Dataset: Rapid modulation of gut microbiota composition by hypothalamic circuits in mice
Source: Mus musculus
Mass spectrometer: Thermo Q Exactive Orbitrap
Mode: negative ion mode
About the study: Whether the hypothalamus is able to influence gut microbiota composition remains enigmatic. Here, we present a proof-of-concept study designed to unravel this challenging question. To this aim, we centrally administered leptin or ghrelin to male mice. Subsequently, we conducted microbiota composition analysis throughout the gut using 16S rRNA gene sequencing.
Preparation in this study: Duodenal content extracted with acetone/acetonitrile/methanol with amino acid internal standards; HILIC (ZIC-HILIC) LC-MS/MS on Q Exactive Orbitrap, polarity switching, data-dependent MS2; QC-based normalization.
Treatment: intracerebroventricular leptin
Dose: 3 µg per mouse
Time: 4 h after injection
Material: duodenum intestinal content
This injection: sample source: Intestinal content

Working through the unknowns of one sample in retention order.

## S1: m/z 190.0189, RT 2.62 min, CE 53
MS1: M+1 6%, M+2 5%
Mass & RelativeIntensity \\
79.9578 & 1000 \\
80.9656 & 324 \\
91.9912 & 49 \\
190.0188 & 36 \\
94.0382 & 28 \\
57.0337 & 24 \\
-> Likely inorganic or metal-containing ion.

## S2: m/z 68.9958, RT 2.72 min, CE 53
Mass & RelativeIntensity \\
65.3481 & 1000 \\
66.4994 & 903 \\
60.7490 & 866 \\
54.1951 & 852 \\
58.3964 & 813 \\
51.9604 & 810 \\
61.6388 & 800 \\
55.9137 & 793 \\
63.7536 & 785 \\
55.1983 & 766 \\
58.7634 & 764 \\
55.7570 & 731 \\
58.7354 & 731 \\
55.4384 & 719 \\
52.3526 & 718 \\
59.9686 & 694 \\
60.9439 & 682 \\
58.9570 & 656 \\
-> Likely inorganic or metal-containing ion.

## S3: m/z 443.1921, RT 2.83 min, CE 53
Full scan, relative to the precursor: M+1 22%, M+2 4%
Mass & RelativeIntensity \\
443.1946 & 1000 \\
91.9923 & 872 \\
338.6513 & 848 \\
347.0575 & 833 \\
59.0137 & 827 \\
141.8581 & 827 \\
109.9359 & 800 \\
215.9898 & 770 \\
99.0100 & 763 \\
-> Best ion formula, uncertain: C21H31O10-. This scan alone may not settle the call. Some main peaks are unassigned, so the spectrum may be mixed.

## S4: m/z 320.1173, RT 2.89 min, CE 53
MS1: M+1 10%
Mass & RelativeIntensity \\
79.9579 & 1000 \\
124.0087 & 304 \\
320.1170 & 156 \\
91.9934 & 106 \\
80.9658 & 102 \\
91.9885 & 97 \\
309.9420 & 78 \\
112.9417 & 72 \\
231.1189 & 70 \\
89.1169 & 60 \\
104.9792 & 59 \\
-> Best ion formula, uncertain: C13H22NO6S-. This scan alone may not settle the call.
Fragment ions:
  80.9658 HO3S-
  320.1170 C13H22NO6S- precursor

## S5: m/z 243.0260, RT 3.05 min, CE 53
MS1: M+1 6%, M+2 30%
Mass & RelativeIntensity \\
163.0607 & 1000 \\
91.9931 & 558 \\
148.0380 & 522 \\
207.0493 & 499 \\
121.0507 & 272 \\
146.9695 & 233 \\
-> Mass differences fit HCl to 207.0493, HPO3 to 163.0607. Fragments with one fitting formula: 121.0507 C4H9O4-.

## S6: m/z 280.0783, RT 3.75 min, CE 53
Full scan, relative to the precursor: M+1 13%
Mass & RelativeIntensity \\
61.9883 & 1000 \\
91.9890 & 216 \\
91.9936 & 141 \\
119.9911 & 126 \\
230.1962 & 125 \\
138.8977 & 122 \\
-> Formula candidates: C8H14N3O8- 0.22.

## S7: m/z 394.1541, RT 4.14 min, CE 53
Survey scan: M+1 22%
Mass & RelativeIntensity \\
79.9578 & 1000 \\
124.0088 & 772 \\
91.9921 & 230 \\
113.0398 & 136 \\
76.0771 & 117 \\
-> Fragments with one fitting formula: 113.0398 C9H5-, 76.0771 C3H10NO-.

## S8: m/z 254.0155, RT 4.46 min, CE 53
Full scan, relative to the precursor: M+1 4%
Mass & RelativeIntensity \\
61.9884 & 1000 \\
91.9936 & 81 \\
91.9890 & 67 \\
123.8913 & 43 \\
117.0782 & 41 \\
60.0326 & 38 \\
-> Formula candidates: C7H12NO5S2- 0.11.

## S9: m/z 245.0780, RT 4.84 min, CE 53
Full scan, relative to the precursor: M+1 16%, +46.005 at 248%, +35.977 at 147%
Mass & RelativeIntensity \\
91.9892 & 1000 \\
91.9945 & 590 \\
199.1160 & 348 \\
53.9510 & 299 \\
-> Best ion formula, uncertain: C9H13N2O6-. Another ion of the same compound would help confirm this. Some main peaks are unassigned, so the spectrum may be mixed.

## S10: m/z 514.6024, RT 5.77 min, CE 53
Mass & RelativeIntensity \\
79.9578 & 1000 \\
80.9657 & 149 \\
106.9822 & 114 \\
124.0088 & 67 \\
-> Likely inorganic or metal-containing ion. The spectrum may be mixed.

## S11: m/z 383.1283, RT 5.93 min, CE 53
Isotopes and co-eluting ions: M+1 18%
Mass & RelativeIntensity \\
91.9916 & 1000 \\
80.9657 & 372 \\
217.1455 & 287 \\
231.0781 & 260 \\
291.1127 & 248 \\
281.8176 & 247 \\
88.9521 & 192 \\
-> Best ion formula, uncertain: C17H23N2O6S-. This scan alone may not settle the call.

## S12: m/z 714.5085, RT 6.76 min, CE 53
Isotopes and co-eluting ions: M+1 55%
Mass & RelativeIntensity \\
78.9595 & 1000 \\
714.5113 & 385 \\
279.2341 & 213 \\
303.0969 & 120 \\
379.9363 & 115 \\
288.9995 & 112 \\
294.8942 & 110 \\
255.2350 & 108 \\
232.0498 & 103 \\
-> Formula candidates: C39H73NO8P- 0.80. Top candidate: [M-H]- of C39H74NO8P. Assuming C39H73NO8P-: fragment formulas: 279.2341 C18H31O2-, 78.9595 O3P-.

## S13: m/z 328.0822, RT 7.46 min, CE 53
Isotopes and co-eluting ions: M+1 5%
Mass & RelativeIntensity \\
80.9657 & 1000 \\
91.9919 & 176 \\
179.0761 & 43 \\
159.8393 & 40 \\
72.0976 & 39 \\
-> Formula candidates: C15H16F2NO3S- 0.09.

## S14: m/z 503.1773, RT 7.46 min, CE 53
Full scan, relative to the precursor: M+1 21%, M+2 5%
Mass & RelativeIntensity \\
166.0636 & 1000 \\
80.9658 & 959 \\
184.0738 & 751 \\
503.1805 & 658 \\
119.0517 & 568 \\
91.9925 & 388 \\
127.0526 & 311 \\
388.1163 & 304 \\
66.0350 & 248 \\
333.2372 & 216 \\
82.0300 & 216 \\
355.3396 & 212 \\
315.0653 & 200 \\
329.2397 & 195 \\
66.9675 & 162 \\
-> Fragments with one fitting formula: 82.0300 C4H4NO-, 66.0350 C4H4N-.

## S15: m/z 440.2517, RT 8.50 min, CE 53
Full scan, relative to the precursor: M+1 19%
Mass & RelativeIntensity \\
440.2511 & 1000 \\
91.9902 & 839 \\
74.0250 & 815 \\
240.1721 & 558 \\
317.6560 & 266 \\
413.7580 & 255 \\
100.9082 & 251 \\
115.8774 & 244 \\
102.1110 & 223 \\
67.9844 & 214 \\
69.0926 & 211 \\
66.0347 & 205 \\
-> Fragments with one fitting formula: 74.0250 C2H4NO2-, 66.0347 C4H4N-.
